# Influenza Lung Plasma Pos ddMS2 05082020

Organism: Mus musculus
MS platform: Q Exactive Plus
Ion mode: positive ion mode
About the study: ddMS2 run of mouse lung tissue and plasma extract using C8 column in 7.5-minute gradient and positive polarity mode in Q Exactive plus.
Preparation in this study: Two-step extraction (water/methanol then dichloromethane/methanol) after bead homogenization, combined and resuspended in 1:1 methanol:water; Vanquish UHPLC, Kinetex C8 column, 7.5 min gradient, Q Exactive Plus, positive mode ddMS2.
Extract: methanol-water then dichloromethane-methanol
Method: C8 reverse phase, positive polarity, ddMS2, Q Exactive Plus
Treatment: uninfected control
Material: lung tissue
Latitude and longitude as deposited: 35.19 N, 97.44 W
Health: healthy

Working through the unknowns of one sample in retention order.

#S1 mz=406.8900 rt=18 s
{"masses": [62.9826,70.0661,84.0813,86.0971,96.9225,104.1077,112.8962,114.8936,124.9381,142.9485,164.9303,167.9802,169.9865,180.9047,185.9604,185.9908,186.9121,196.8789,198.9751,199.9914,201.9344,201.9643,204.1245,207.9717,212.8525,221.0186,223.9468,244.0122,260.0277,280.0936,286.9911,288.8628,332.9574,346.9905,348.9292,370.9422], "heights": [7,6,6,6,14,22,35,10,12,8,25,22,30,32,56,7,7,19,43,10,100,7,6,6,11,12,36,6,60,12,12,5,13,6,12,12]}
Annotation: Likely inorganic or metal-containing ion. (p = 0.65)

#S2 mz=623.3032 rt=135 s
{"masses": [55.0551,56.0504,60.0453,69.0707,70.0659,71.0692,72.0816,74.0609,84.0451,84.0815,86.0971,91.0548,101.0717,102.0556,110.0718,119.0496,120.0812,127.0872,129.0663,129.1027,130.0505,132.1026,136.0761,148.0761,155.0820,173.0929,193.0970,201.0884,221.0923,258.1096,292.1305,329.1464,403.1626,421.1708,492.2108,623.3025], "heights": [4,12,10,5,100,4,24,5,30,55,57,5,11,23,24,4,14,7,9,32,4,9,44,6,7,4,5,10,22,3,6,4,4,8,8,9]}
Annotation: By mass alone: 120.0812 C8H10N+, 110.0718 C5H8N3+, 102.0556 C4H8NO2+, 86.0971 C5H12N+, 84.0815 C5H10N+, 84.0451 C4H6NO+, 72.0816 C4H10N+, 70.0659 C4H8N+. Often a marker: 110.0718 (histidine immonium), 86.0971 (leucine or isoleucine immonium), 84.0815 (lysine or pipecolate immonium); isomers are possible. Formula candidates: C27H47N2O14+ (95% of fragment height).

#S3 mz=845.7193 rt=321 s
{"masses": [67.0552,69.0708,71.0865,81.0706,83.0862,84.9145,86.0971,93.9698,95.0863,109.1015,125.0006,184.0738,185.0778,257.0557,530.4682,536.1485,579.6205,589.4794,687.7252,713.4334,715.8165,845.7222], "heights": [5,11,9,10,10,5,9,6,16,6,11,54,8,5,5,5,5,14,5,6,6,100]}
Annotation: By mass alone: 109.1015 C8H13+, 95.0863 C7H11+, 86.0971 C5H12N+, 83.0862 C6H11+, 81.0706 C6H9+, 71.0865 C5H11+, 69.0708 C5H9+, 67.0552 C5H7+.

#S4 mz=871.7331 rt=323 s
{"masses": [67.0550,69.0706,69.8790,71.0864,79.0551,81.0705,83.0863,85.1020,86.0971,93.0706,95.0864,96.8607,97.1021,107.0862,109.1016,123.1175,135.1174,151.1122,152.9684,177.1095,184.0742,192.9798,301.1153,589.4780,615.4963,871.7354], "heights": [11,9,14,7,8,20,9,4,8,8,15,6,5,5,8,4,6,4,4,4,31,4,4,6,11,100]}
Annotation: By mass alone: 95.0864 C7H11+, 93.0706 C7H9+, 86.0971 C5H12N+, 83.0863 C6H11+, 81.0705 C6H9+, 79.0551 C6H7+, 69.0706 C5H9+, 67.0550 C5H7+.
